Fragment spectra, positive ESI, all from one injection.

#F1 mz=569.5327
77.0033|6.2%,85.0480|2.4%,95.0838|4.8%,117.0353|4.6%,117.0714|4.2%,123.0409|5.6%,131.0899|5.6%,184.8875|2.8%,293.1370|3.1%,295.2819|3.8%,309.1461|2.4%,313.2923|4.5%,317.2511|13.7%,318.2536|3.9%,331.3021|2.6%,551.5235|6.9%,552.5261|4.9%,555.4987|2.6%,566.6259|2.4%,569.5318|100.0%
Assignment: Reads as inorganic or metal-containing ion. A better scan would help confirm this. Elutes at 8.7 min.

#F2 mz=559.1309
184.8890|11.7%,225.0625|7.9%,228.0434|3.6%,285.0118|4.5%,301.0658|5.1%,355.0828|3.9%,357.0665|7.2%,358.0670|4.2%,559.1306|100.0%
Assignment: Reads as siloxane background ion. A better scan would help confirm this. Elutes at 8.7 min.

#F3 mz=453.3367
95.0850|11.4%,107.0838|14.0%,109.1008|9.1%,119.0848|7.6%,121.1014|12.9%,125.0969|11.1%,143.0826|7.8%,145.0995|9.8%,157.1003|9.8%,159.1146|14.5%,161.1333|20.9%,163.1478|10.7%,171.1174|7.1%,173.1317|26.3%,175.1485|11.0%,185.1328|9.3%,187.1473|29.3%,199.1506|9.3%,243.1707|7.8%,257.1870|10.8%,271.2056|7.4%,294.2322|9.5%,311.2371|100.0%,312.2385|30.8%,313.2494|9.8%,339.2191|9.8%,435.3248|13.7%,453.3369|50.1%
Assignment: Ion C30H45O3+, likely [M+H]+ of C30H44O3; structure open. Likely class: Prenol lipids. Elutes at 7.5 min.
Peak formulas, by exact mass: 453.3369 C30H45O3+ precursor; 435.3248 C30H43O2+ (loss of H2O); 311.2371 C22H31O+; 271.2056 C19H27O+; 187.1473 C14H19+; 185.1328 C14H17+; 175.1485 C13H19+; 173.1317 C13H17+; 171.1174 C13H15+; 163.1478 C12H19+; 157.1003 C12H13+; 121.1014 C9H13+; 119.0848 C9H11+; 109.1008 C8H13+; 95.0850 C7H11+
Candidates, with the chance of each: CC(=CCCC(CO)C1CCC2(C)C3=C(CCC12C)C1(C)CCC(=O)C(C)(C)C1CC3)C(=O)O as [M+H-H2O]+, p=9%; CC(=CC=CC(C)C1CCC2(C)C3CCC4C(C)(C)C(=O)CCC45CC35CCC12C)C(=O)O as [M+H]+, p=7%; Ganodermalactone X, CC1=CCC(C(C)C2CCC3(C)C4=C(CCC23C)C2(C)CCC(=O)C(C)(C)C2CC4)OC1=O as [M+H]+, p=7%; not listed, p=77%

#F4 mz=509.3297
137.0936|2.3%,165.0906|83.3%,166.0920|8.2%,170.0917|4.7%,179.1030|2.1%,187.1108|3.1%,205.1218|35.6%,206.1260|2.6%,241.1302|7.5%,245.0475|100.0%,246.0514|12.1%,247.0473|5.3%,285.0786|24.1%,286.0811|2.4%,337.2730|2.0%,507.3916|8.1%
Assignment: Ion C29H49O5S+, likely [M+H]+ of C29H48O5S; structure open. Elutes at 7.0 min.
Peak formulas, by exact mass: 285.0786 C13H17O5S+; 245.0475 C10H13O5S+; 205.1218 C13H17O2+; 165.0906 C10H13O2+
Candidates for C29H48O5S [M+H]+, with the chance of each: Cc1c(C)c2c(c(C)c1OS(=O)(=O)O)CCC(C)(C=CCC(C)CCCC(C)CCCC(C)C)O2 (in silico), p=10%; not listed, p=90%

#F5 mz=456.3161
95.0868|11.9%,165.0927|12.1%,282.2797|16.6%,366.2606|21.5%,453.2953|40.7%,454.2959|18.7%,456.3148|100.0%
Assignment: Tentative composition C27H44NaO4+. What was isolated is the M+1 isotope of that ion. Elutes at 6.9 min.

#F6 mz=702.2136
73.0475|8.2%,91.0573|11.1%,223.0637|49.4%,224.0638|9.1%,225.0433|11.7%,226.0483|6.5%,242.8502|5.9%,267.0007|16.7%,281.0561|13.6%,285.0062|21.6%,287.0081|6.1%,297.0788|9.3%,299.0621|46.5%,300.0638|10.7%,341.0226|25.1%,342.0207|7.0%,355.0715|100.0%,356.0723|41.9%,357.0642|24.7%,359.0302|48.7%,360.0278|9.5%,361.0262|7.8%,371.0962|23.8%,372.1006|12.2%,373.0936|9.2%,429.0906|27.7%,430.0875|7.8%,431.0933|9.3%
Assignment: Reads as siloxane background ion. Elutes at 9.7 min.

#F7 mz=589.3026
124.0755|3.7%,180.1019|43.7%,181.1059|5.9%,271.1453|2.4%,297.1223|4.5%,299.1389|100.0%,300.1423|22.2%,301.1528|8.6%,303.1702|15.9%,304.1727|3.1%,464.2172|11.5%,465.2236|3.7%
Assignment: Tentatively C=CC1=C(C)C(Cc2[nH]c(Cc3[nH]c(C=C4NC(=O)C(C)=C4CC)c(C)c3CCC(=O)O)c(CCC(=O)O)c2C)NC1=O or a related isomer (C33H40N4O6, [M+H]+). Likely class: Tetrapyrroles and derivatives. Elutes at 7.0 min.
Peak formulas, by exact mass: 464.2172 C26H30N3O5+; 303.1702 C17H23N2O3+; 301.1528 C17H21N2O3+; 299.1389 C17H19N2O3+; 297.1223 C17H17N2O3+; 180.1019 C10H14NO2+

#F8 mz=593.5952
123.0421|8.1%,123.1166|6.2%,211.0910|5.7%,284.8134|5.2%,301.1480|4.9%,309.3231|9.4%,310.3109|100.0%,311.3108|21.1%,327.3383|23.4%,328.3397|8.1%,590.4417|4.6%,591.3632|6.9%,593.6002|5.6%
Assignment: Tentative composition C38H77N2O2+. This spectrum alone may not be enough to confirm it. Elutes at 9.6 min.
Peak formulas, by exact mass: 593.6002 C38H77N2O2+ precursor; 310.3109 C20H40NO+; 123.1166 C9H15+
Candidates for C38H76N2O2 [M+H]+, with the chance of each: CCCCCCCCCCCCCCCCCC(=O)NCCNC(=O)CCCCCCCCCCCCCCCCC, p=45%; N-(2-aminoethyl)-N-octadecanoyloctadecanamide, CCCCCCCCCCCCCCCCCC(=O)N(CCN)C(=O)CCCCCCCCCCCCCCCCC, p=3%; not listed, p=52%

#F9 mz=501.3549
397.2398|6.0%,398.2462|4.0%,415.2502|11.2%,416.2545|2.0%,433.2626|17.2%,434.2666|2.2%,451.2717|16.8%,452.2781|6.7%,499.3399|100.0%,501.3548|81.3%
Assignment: Ion formula C29H50NaO5+; adduct and structure open. Another ion of the same compound would help confirm this. Elutes at 7.2 min.

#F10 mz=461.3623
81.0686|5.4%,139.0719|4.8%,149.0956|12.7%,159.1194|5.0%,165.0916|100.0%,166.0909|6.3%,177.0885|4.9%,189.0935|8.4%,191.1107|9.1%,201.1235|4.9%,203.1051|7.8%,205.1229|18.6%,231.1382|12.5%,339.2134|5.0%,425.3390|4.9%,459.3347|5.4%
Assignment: Tentatively 13'-carboxy-alpha-tocopherol, Cc1c(C)c2c(c(C)c1O)CCC(C)(CCCC(C)CCCC(C)CCCC(C)C(=O)O)O2 or a related isomer (C29H48O4, [M+H]+). Likely class: Prenol lipids. A better scan would help confirm this. Elutes at 7.1 min.
Peak formulas, by exact mass: 425.3390 C29H45O2+ (loss of 2 H2O); 231.1382 C15H19O2+; 205.1229 C13H17O2+; 165.0916 C10H13O2+; 149.0956 C10H13O+
Candidates for C29H48O4 [M+H]+, with the chance of each: 13'-carboxy-alpha-tocopherol, Cc1c(C)c2c(c(C)c1O)CCC(C)(CCCC(C)CCCC(C)CCCC(C)C(=O)O)O2, p=33%; CCCC(Oc1c(C)c(C)c2c(c1C)CCC(C)(CCCC(C)CCCC(C)C)O2)C(=O)O, p=3%; Cc1c(C)c2c(c(C)c1O)CCC(C)(CCCC(C)CCCC(CCCC(C)C)C(=O)O)O2 (in silico), p=3%; not listed, p=61%

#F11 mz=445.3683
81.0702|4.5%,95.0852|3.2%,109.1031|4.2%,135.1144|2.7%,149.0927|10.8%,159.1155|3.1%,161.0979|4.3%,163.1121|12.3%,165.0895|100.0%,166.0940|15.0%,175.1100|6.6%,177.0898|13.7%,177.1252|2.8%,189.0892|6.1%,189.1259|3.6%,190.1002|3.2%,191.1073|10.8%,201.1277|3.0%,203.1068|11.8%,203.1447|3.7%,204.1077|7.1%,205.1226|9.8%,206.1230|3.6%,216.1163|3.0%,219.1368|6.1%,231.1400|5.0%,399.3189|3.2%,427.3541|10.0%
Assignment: Ion formula C29H49O3+; adduct and structure open. A better scan would help confirm this. Elutes at 8.5 min.

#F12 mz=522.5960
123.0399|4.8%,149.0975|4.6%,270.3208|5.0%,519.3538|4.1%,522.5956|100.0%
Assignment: Tentative composition C36H76N+. Elutes at 9.6 min.

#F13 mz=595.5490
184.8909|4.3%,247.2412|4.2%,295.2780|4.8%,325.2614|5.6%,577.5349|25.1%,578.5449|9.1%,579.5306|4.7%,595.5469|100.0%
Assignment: Reads as inorganic or metal-containing ion. Elutes at 8.8 min.

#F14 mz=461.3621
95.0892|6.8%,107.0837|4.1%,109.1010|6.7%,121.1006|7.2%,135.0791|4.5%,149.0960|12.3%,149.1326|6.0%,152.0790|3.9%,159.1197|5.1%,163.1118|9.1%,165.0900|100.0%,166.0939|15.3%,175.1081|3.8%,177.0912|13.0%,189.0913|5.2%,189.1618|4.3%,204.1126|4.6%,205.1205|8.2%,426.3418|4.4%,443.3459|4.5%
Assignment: Ion C29H49O4+, likely [M+H]+ of C29H48O4; structure open. Likely class: Prenol lipids. Elutes at 7.6 min.
Peak formulas, by exact mass: 189.0913 C12H13O2+; 177.0912 C11H13O2+; 165.0900 C10H13O2+; 163.1118 C11H15O+; 149.1326 C11H17+; 149.0960 C10H13O+; 121.1006 C9H13+; 109.1010 C8H13+
Candidates for C29H48O4 [M+H]+, with the chance of each: 13'-carboxy-alpha-tocopherol, Cc1c(C)c2c(c(C)c1O)CCC(C)(CCCC(C)CCCC(C)CCCC(C)C(=O)O)O2, p=47%; Cc1c(O)cc2c(c1C)OC(C)(CCCC(C)C(CCC(C)CCCC(C)C)C(=O)O)CC2, p=5%; not listed, p=48%

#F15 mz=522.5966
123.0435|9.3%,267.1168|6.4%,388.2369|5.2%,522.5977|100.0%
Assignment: Ion formula C36H76N+; adduct and structure open. Elutes at 9.1 min.

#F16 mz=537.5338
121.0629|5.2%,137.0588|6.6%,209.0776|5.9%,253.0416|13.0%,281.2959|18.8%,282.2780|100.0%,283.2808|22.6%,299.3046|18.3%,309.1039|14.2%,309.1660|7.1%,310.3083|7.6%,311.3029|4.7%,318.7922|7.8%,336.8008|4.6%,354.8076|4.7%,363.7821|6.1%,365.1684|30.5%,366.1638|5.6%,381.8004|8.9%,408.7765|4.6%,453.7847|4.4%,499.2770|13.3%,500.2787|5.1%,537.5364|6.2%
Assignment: Likely N-[2-(hexadecanoylamino)ethyl]hexadecanamide, CCCCCCCCCCCCCCCC(=O)NCCNC(=O)CCCCCCCCCCCCCCC or a close isomer (C34H68N2O2, [M+H]+). Likely class: Fatty Acyls. Elutes at 10.0 min.
Peak formulas, by exact mass: 537.5364 C34H69N2O2+ precursor; 299.3046 C18H39N2O+; 282.2780 C18H36NO+; 281.2959 C18H37N2+; 137.0588 C8H9O2+
Candidates for C34H68N2O2 [M+H]+, with the chance of each: N-[2-(hexadecanoylamino)ethyl]hexadecanamide, CCCCCCCCCCCCCCCC(=O)NCCNC(=O)CCCCCCCCCCCCCCC, p=71%; not listed, p=29%

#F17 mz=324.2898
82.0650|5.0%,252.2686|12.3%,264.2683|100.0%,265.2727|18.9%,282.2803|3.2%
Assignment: A weak lead: Cer 20:1;O2, C20H39NO3, [M+H-H2O]+. Elutes at 7.4 min.
Peak formulas, by exact mass: 264.2683 C18H34N+ (loss of C2H4O2); 252.2686 C17H34N+ (loss of C3H4O2); 82.0650 C5H8N+

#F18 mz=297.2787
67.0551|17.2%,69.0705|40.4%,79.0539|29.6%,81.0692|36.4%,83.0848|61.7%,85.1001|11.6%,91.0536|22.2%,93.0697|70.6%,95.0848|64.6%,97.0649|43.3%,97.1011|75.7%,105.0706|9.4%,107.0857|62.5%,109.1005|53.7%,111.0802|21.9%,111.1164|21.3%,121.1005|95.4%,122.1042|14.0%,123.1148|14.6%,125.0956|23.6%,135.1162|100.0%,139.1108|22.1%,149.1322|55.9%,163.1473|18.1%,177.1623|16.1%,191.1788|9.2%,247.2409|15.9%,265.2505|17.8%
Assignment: Ion C19H37O2+, likely [M+H]+ of C19H36O2; structure open. Likely class: Fatty Acyls. Elutes at 8.4 min.
Peak formulas, by exact mass: 247.2409 C18H31+ (loss of CH6O2); 163.1473 C12H19+; 149.1322 C11H17+; 139.1108 C9H15O+; 135.1162 C10H15+; 125.0956 C8H13O+; 121.1005 C9H13+; 111.1164 C8H15+; 111.0802 C7H11O+; 109.1005 C8H13+; 107.0857 C8H11+; 105.0706 C8H9+; 97.1011 C7H13+; 97.0649 C6H9O+; 95.0848 C7H11+; 93.0697 C7H9+; 91.0536 C7H7+; 85.1001 C6H13+; 83.0848 C6H11+; 81.0692 C6H9+; 79.0539 C6H7+; 69.0705 C5H9+; 67.0551 C5H7+

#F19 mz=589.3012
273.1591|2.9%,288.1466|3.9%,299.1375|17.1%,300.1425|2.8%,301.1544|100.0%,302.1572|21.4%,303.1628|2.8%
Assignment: Tentatively CCC1=C(C)C(=O)NC1=Cc1[nH]c(Cc2[nH]c(CC3=NC(=O)C(C)=C3CC)c(CCC(=O)O)c2C)c(C)c1CCC(=O)O or a related isomer (C33H40N4O6, [M+H]+). Likely class: Tetrapyrroles and derivatives. Elutes at 9.3 min.
Peak formulas, by exact mass: 301.1544 C17H21N2O3+; 299.1375 C17H19N2O3+
Candidates for C33H40N4O6 [M+H]+, with the chance of each: CCC1=C(C)C(=Cc2[nH]c(Cc3[nH]c(C=C4NC(=O)C(CC)=C4C)c(C)c3CCC(=O)O)c(CCC(=O)O)c2C)NC1=O, p=25%; CCC1=C(C)C(=Cc2[nH]c(Cc3[nH]c(C=C4NC(=O)C(C)=C4CC)c(C)c3CCC(=O)O)c(CCC(=O)O)c2C)NC1=O, p=20%; CCC1=C(C)C(=O)N=C1Cc1[nH]c(Cc2[nH]c(CC3=NC(=O)C(C)=C3CC)c(C)c2CCC(=O)O)c(CCC(=O)O)c1C, p=6%; CCC1=C(C)C(=O)NC1=Cc1[nH]c(Cc2[nH]c(CC3=NC(=O)C(C)=C3CC)c(CCC(=O)O)c2C)c(C)c1CCC(=O)O, p=4%; not listed, p=45%

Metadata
Sample origin: Acinonyx jubatus
Mass spectrometer: maXis
This injection: material: feces; treatment: diet change to new meat diet; method: C18 positive ESI maXis; time: DAY 20; health: healthy
Project: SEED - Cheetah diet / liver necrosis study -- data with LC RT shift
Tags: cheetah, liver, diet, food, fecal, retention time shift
